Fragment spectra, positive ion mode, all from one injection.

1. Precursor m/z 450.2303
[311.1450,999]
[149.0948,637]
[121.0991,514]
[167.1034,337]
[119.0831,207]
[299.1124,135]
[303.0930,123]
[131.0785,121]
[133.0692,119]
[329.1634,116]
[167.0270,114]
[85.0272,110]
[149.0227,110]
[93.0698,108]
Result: Ion formula C20H36NO10+; adduct and structure open. This scan alone may not settle the call. Elutes at 3.1 min.

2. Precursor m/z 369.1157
[207.0637,999] C11H11O4+
[175.0396,466]
[351.1058,351] C17H19O8+
[147.0458,148]
[367.2068,130]
[208.0634,94]
[348.1119,90]
[245.0970,86]
[352.1006,81]
[222.0577,79]
[304.0929,79]
[327.1576,71]
[237.0701,68]
[345.0622,68]
Result: Likely formula C17H20O9 ([M+H]+, ion C17H21O9+). Elutes at 3.3 min.
Candidates for C17H22O10 [M+H-H2O]+, with the chance of each: Sinapoylhexoside, COc1cc(C=CC(=O)OC2OC(CO)C(O)C(O)C2O)cc(OC)c1O: 0.14; other: 0.86

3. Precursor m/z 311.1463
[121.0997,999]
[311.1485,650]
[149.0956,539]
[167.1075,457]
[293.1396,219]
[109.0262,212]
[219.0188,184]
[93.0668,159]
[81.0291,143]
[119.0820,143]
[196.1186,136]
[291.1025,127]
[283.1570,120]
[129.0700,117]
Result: Tentative composition C16H23O6+. This scan alone may not settle the call. Elutes at 3.1 min.

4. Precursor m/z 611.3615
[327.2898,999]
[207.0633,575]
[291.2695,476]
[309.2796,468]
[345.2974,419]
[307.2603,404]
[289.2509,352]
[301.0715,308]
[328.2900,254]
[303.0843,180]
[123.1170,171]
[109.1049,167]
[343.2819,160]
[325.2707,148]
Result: Fragments with one fitting formula: 123.1170 C9H15+. Elutes at 3.4 min.

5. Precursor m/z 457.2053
[209.1525,999] C13H21O2+
[151.1116,352] C10H15O+
[189.1268,279] C13H17O+
[165.1252,132] C11H17O+
[127.0379,129] C6H7O3+
[191.1442,126]
[149.0932,106]
[135.1153,101] C10H15+
[133.1019,96]
[455.1857,91]
[137.0987,87]
[147.1161,76] C11H15+
[145.0495,69] C6H9O4+
[210.1533,68]
Result: Likely formula C22H32O10 ([M+H]+, ion C22H33O10+). Elutes at 3.0 min.
Candidates for C22H32O10 [M+H]+, with the chance of each: CC1=CC(=O)CC(C)(C)C1C=CC(C)OC1OC(COC(=O)CC(=O)O)C(O)C(O)C1O (in silico): 0.15; other: 0.85

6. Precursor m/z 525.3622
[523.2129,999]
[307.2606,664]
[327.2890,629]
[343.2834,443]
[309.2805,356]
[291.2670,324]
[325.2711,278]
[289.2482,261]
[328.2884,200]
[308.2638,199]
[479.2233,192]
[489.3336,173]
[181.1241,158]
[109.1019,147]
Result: Tentative composition C26H53O10+. This scan alone may not settle the call. Elutes at 3.4 min.

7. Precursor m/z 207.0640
[207.0644,999] precursor
[175.0373,286] C10H7O3+
[119.0493,224] C8H7O+
[147.0399,189]
[204.0508,48]
[179.0713,43]
[149.0220,36] C8H5O3+
[189.0858,32]
[137.0455,31]
[184.9680,30]
[121.0311,29]
[91.0554,28]
[162.0022,28]
[127.0421,26]
Result: Ion formula C11H11O4+; adduct and structure open. This scan alone may not settle the call. Elutes at 3.3 min.

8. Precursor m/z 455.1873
[455.1860,999] precursor
[369.1508,688]
[133.1006,86] C10H13+
[351.1406,71]
[370.1534,70]
[207.1362,58] C13H19O2+
[453.1755,47]
[165.1283,39]
[137.0951,30] C9H13O+
[371.1549,28]
Result: Likely formula C20H32O10 ([M+Na]+, ion C20H32NaO10+). This scan alone may not settle the call. Elutes at 3.1 min.

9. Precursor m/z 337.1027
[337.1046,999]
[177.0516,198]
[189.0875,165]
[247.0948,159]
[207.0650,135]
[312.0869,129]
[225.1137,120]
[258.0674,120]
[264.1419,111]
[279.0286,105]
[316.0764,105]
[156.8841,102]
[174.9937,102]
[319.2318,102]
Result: Tentative composition C20H17O5+. This scan alone may not settle the call. Elutes at 3.2 min.

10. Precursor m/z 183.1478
[156.1372,999] C9H18NO+
[183.1467,722] precursor
[159.9668,132]
[141.9570,75]
[130.0474,59]
[99.9807,42]
[133.0396,42]
[97.9663,41]
Result: Likely formula C10H18N2O ([M+H]+, ion C10H19N2O+). This scan alone may not settle the call. Elutes at 2.9 min.

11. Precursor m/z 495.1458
[495.1461,999] precursor
[409.1089,684]
[177.0533,300] C10H9O3+
[209.1534,144] C13H21O2+
[227.1621,134]
[178.0547,125]
[207.0658,98]
[410.1071,94]
[146.0298,92]
[191.1424,87] C13H19O+
[411.2015,73]
[173.1320,73] C13H17+
[453.2130,73]
[153.0875,67] C7H14NaO2+
Result: Tentatively COc1cc(C=CC(=O)OCC2OC(OC(C)(C)C(=O)O)C(O)C(O)C2O)cc(OC)c1O or a related isomer (C21H28O12, [M+Na]+). Elutes at 2.8 min.
Candidates for C21H28O12 [M+Na]+, with the chance of each: COc1cc(C=CC(=O)OCC2OC(OC(C)(C)C(=O)O)C(O)C(O)C2O)cc(OC)c1O: 0.56; other: 0.44

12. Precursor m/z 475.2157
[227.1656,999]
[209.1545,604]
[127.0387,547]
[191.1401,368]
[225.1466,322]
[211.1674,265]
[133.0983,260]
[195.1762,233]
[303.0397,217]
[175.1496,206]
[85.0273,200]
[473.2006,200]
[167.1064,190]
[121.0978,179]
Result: Tentative composition C22H35O11+. This scan alone may not settle the call. Elutes at 3.0 min.

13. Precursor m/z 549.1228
[301.0688,999] C16H13O6+
[547.3447,447]
[549.1228,307] precursor
[286.0456,138]
[546.3292,113]
[302.0712,104]
[258.0532,103]
[287.0479,50]
Result: Tentatively Luteolin 4'-methyl ether 7-(6''-malonylglucoside), COc1ccc(-c2cc(=O)c3c(O)cc(OC4OC(COC(=O)CC(=O)O)C(O)C(O)C4O)cc3o2)cc1O or a related isomer (C25H24O14, [M+H]+). Class: Flavonoids. Elutes at 3.3 min.
Candidates, with the chance of each: Luteolin 4'-methyl ether 7-(6''-malonylglucoside), COc1ccc(-c2cc(=O)c3c(O)cc(OC4OC(COC(=O)CC(=O)O)C(O)C(O)C4O)cc3o2)cc1O as [M+H]+: 0.17; Chrysoeriol 7-O-(6''-malonyl-glucoside), COc1cc(-c2cc(=O)c3c(O)cc(OC4OC(COC(=O)CC(=O)O)C(O)C(O)C4O)cc3o2)ccc1O as [M+H]+: 0.06; Peonidin 3-(6''-malonyl-glucoside), COc1cc(-c2[o+]c3cc(O)cc(O)c3cc2OC2OC(COC(=O)CC(=O)O)C(O)C(O)C2O)ccc1O as [M]+: 0.05; other: 0.72

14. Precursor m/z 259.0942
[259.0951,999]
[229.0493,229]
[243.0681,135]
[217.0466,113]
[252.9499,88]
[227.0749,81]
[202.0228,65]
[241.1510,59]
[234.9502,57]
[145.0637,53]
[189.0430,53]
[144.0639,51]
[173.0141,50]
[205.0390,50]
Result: Ion formula C15H15O4+; adduct and structure open. This scan alone may not settle the call. Elutes at 3.0 min.

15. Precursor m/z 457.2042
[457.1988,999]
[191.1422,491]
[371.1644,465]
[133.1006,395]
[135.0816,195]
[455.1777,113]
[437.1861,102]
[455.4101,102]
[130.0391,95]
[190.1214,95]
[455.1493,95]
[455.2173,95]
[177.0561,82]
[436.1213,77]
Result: Tentative composition C22H33O10+. This scan alone may not settle the call. Elutes at 3.4 min.

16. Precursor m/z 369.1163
[207.0644,999] C11H11O4+
[351.1078,305] C17H19O8+
[369.1155,232] precursor
[177.0558,202]
[175.0381,161] C10H7O3+
[119.0498,82]
[208.0665,65]
[109.0280,58] C6H5O2+
[261.0260,52]
[356.1006,47]
[358.1267,46]
[171.0033,44]
[177.0118,43]
[367.1769,42]
Result: Tentative composition C17H21O9+. Elutes at 3.0 min.

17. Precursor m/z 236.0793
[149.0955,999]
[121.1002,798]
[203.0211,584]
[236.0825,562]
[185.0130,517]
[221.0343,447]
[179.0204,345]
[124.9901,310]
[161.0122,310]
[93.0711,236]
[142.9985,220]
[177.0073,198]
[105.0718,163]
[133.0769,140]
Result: No annotation. Elutes at 3.1 min.

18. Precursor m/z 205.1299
[205.1305,999] precursor
[178.1179,141] C9H17NNaO+
[196.1301,21]
[175.0392,18]
[177.9344,17]
[178.0771,13]
[91.0573,12]
[197.1295,11]
[173.0241,11]
[106.0440,10]
[148.0477,10]
[157.0383,9]
[159.1161,9]
[179.1158,9]
Result: Ion formula C10H18N2NaO+; adduct and structure open. This scan alone may not settle the call. Elutes at 2.9 min.

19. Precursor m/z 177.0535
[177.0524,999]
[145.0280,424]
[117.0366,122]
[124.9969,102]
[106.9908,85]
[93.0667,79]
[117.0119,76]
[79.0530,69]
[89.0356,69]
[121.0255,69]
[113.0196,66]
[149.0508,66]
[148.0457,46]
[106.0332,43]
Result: Likely formula C10H8O3 ([M+H]+, ion C10H9O3+). Elutes at 3.2 min.

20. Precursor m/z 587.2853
[587.2844,999] precursor
[585.1227,861]
[409.0769,612]
[177.0552,553]
[120.0809,424] C8H10N+
[233.0260,356]
[207.0652,340]
[199.0386,309] C12H7O3+
[585.2126,306]
[208.0671,239]
[502.2008,205]
[273.1463,196] C17H21O3+
[380.1676,194]
[145.0278,188] C9H5O2+
Result: Likely formula C33H38N4O6 ([M+H]+, ion C33H39N4O6+). This scan alone may not settle the call. Elutes at 3.0 min.

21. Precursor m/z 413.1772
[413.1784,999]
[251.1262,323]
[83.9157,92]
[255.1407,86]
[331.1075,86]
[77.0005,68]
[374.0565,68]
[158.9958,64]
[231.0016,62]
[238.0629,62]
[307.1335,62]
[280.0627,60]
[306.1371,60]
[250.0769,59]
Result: Ion formula C20H29O9+; adduct and structure open. This scan alone may not settle the call. Elutes at 3.4 min.

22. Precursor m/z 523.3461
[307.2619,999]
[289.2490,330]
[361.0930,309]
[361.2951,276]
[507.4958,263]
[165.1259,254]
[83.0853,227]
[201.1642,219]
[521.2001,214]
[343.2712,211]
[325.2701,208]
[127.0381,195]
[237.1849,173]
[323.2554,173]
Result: Losses from the precursor: C6H10O5 to 361.2951. Fragments with one fitting formula: 83.0853 C6H11+. Elutes at 3.4 min.

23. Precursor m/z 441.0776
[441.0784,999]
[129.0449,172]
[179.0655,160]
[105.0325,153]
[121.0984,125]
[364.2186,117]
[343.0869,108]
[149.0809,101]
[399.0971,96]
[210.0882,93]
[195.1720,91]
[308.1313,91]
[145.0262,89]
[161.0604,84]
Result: Ion formula C20H18NaO10+; adduct and structure open. Another ion of the same compound would help confirm this. Elutes at 3.2 min.

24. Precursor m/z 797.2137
[347.0738,999] C17H15O8+
[348.0788,234]
[797.2123,190] precursor
[127.0373,184] C6H7O3+
[332.0508,109]
[145.0480,95] C6H9O4+
[187.0595,88] C8H11O5+
[271.0800,72] C12H15O7+
[163.0579,47] C6H11O5+
[307.1024,46] C12H19O9+
[433.1357,45]
Result: Likely formula C35H40O21 ([M+H]+, ion C35H41O21+). Elutes at 3.3 min.

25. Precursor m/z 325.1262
[221.1179,999]
[175.1089,928] C12H15O+
[179.1063,699] C11H15O2+
[165.0538,657] C9H9O3+
[161.0963,497] C11H13O+
[325.1309,492]
[133.1009,439] C10H13+
[203.1061,439] C13H15O2+
[147.0425,310] C9H7O2+
[157.0997,218] C12H13+
[222.1226,205]
[121.0992,158] C9H13+
[219.1034,158]
[323.2012,131]
Result: Likely formula C16H20O7 ([M+H]+, ion C16H21O7+). Elutes at 2.8 min.

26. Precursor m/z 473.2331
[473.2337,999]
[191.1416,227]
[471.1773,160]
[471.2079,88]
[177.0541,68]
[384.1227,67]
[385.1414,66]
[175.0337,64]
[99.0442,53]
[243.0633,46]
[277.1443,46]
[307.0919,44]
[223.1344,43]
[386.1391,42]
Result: Tentative composition C21H38NaO10+. Another ion of the same compound would help confirm this. Elutes at 3.3 min.

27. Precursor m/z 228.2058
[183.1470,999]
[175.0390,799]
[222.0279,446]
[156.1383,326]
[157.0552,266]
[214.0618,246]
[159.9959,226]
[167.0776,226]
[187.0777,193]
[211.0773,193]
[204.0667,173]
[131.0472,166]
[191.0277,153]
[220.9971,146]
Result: Losses from the precursor: C2H7N to 183.1470. Fragments with one fitting formula: 156.1383 C9H18NO+. Elutes at 2.9 min.

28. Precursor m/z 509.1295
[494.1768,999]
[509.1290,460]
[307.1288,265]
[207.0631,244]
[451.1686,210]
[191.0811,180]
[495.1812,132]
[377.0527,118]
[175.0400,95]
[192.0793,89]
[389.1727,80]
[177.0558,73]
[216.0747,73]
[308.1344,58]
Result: Tentative composition C23H25O13+. Another ion of the same compound would help confirm this. Much of the strong signal is not assigned to this ion. Elutes at 3.0 min.

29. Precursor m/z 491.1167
[177.0539,999] C10H9O3+
[145.0278,257] C9H5O2+
[178.0579,190]
[149.0580,74] C9H9O2+
[332.2762,64]
[448.1181,54]
[485.1784,50]
Result: Ion formula C23H23O12+; adduct and structure open. This scan alone may not settle the call. Elutes at 3.4 min.

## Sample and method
Organism or sample type: Citrus sinensis
Acquired on: maXis 4G
Preparation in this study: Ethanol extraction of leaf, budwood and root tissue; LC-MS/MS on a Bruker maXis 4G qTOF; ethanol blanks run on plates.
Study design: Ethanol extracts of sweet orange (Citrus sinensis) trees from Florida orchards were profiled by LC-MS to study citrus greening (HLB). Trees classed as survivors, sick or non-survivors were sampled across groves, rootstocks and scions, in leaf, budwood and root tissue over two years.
Genotype: rootstock Swingle
Strain: Valencia scion
Extract: ethanol
Material: Roots
Setting: orchard grove
Disease rating: 3
Project: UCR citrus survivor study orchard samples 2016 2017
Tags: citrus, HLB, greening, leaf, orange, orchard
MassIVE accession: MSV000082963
